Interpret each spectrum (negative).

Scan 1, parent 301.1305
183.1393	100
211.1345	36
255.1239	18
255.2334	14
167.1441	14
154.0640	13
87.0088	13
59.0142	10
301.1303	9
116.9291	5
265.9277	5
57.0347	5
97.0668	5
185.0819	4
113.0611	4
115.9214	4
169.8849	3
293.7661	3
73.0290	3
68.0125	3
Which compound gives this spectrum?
Tentative composition C14H21O7-. (p = 0.78). RT = 2.3 min Energy setting: 28.
Peak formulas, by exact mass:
  301.1303 precursor
  255.1239 C13H19O5- (CH2O2 lost)
  211.1345 C12H19O3- (C2H2O4 lost)
  183.1393 C11H19O2-
  167.1441 C11H19O-
  154.0640 C8H10O3-•
  97.0668 C6H9O-
  87.0088 C3H3O3-
  59.0142 C2H3O2-
  57.0347 C3H5O-

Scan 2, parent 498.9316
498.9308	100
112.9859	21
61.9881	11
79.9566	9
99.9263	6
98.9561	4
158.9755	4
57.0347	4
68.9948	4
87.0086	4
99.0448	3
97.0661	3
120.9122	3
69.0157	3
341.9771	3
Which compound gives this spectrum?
Low-mass fragments fit 97.0661 C6H9O-, 87.0086 C3H3O3-, 57.0347 C3H5O-. No confident formula. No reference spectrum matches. RT = 2.3 min Energy setting: 28.

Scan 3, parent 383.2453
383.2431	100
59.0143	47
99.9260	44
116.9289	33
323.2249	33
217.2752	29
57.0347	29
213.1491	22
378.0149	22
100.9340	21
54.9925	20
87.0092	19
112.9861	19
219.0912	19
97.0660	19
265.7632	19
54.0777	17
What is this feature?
Tentative composition C21H35O6-. A better scan would help confirm this. The spectrum may be mixed. RT = 2.4 min Energy setting: 28.

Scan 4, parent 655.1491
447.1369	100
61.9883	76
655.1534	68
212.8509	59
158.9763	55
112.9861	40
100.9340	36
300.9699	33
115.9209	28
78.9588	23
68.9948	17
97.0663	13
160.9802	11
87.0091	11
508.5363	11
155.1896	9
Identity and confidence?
Low-mass fragments fit 97.0663 C6H9O-, 87.0091 C3H3O3-. No confident formula. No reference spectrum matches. RT = 2.4 min Energy setting: 28.

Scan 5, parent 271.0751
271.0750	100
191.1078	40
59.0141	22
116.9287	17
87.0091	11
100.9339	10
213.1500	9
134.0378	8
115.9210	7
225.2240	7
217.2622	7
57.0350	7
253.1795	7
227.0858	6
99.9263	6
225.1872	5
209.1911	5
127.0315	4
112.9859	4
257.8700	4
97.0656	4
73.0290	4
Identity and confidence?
Losses from the precursor: HPO3 to 191.1078. Low-mass fragments fit 87.0091 C3H3O3-, 59.0141 C2H3O2-, 57.0350 C3H5O-. No confident formula. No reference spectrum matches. The spectrum may be mixed. RT = 2.4 min Energy setting: 28.

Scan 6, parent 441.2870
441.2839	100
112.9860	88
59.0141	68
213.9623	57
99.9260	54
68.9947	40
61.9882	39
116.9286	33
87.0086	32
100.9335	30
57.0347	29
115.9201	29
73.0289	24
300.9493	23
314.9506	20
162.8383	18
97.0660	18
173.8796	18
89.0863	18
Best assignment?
Tentative composition C24H41O7-. This ion alone may not settle the call. Some main peaks are unassigned, so the spectrum may be mixed. The spectrum may be mixed. RT = 2.5 min Energy setting: 28.

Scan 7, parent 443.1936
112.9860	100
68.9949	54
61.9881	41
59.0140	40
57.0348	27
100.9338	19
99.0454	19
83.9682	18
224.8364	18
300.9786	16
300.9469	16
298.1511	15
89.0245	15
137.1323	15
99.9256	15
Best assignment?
Tentative composition C21H31O10-. This ion alone may not settle the call. Some main peaks are unassigned, so the spectrum may be mixed. The spectrum may be mixed. RT = 2.5 min Energy setting: 28.

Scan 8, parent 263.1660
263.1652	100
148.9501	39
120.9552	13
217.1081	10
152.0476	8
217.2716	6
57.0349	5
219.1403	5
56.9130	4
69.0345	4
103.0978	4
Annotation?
Tentative composition C16H23O3-. A better scan would help confirm this. The spectrum may be mixed. RT = 2.5 min Energy setting: 28.

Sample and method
Source: Mus musculus
Instrument: Thermo Q Exactive HF hybrid Orbitrap
Material: liver
Medium: standard chow diet
Dataset: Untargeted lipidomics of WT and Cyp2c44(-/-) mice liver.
